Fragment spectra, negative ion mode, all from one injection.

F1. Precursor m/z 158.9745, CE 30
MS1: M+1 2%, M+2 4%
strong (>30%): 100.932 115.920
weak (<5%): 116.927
Reads as inorganic or metal-containing ion. tR 366 s.

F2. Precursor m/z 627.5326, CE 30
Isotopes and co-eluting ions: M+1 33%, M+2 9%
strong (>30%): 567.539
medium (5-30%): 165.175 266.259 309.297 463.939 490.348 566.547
Reads as inorganic or metal-containing ion. This scan alone may not settle the call. tR 368 s.

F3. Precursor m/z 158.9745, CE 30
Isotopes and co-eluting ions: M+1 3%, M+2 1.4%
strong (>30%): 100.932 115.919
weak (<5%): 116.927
Reads as inorganic or metal-containing ion. tR 368 s.

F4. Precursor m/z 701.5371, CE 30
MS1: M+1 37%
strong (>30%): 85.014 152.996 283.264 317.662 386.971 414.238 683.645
Ion formula probably C43H73O7-. This scan alone may not settle the call. Much of the strong signal is not assigned to this ion. tR 371 s.

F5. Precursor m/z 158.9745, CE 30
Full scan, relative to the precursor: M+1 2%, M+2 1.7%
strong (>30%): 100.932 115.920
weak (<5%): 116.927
Reads as inorganic or metal-containing ion. tR 371 s.

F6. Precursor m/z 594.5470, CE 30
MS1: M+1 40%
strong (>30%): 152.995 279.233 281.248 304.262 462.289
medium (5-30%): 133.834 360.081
Ion formula probably C37H72NO4-. tR 371 s.

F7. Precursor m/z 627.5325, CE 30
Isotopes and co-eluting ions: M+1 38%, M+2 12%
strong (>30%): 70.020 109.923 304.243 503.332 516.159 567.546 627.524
Reads as inorganic or metal-containing ion. This scan alone may not settle the call. tR 373 s.

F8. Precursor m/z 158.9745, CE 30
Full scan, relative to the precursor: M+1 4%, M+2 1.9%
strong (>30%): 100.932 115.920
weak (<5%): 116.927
Reads as inorganic or metal-containing ion. tR 374 s.

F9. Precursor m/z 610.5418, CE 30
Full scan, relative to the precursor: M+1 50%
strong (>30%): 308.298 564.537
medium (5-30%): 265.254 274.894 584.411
Composition C37H72NO5-; not identified further. This scan alone may not settle the call. tR 374 s.
Assigned peaks: 564.537 C36H70NO3- loss of CH2O2; 265.254 C18H33O-

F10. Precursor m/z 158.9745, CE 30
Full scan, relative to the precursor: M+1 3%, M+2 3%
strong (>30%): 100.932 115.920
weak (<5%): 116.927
Reads as inorganic or metal-containing ion. tR 376 s.

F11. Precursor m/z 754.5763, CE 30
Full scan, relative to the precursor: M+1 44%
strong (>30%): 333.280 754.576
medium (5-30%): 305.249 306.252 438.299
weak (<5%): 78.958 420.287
A weak lead: PE O-38:3, C43H82NO7P, [M-H]-. tR 378 s.
Assigned peaks: 754.576 precursor; 438.299 C21H45NO6P-; 333.280 C22H37O2-; 305.249 C20H33O2-

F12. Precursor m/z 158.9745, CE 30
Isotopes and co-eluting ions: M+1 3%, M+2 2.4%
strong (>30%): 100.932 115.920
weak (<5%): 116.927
Reads as inorganic or metal-containing ion. tR 378 s.

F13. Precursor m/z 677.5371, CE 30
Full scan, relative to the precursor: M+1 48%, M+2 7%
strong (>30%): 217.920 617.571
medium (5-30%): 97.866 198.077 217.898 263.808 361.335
Reads as inorganic or metal-containing ion. tR 379 s.

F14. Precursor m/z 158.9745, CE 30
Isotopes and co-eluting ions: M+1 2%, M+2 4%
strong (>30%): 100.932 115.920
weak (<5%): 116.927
Reads as inorganic or metal-containing ion. tR 381 s.

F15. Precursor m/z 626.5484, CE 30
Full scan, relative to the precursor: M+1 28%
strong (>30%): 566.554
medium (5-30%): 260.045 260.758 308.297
Reads as inorganic or metal-containing ion. tR 381 s.

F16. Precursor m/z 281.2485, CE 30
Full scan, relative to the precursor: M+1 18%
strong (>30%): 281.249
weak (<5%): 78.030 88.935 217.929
Composition C18H33O2-; not identified further. May be an in-source fragment. tR 382 s.

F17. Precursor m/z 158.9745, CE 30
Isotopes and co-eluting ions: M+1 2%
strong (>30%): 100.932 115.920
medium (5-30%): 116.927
Reads as inorganic or metal-containing ion. tR 383 s.

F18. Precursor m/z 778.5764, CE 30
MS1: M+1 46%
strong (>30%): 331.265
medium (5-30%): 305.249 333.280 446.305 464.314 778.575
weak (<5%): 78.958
A weak lead: PE O-40:5, C45H82NO7P, [M-H]-. tR 384 s.
Assigned peaks: 778.575 precursor; 464.314 C23H47NO6P-; 446.305 C23H45NO5P-; 333.280 C22H37O2-; 331.265 C22H35O2-; 305.249 C20H33O2-

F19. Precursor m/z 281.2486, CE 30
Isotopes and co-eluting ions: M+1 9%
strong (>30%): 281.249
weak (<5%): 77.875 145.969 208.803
Composition C18H33O2-; not identified further. May be an in-source fragment. tR 385 s.

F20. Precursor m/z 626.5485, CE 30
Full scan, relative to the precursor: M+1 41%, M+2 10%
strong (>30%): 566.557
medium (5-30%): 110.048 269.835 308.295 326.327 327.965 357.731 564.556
Reads as inorganic or metal-containing ion. tR 386 s.

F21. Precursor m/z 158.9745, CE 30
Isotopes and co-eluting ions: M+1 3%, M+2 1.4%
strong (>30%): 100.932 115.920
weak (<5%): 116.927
Reads as inorganic or metal-containing ion. tR 386 s.

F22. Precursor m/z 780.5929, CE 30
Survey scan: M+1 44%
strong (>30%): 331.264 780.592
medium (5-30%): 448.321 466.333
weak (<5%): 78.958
Probably PE O-40:4, C45H84NO7P, as [M-H]-. tR 387 s.
Assigned peaks: 780.592 precursor; 448.321 C23H47NO5P-; 331.264 C22H35O2-

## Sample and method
Organism or sample type: Homo sapiens
Instrument: Thermo Q Exactive HF hybrid Orbitrap
Sample metadata: time: 6 days; mass range: lowmz; genotype: HADHA knockout; material: iPSC-derived cardiomyocytes; method: reversed phase C18, negative mode; treatment: fatty acid supplementation
Study: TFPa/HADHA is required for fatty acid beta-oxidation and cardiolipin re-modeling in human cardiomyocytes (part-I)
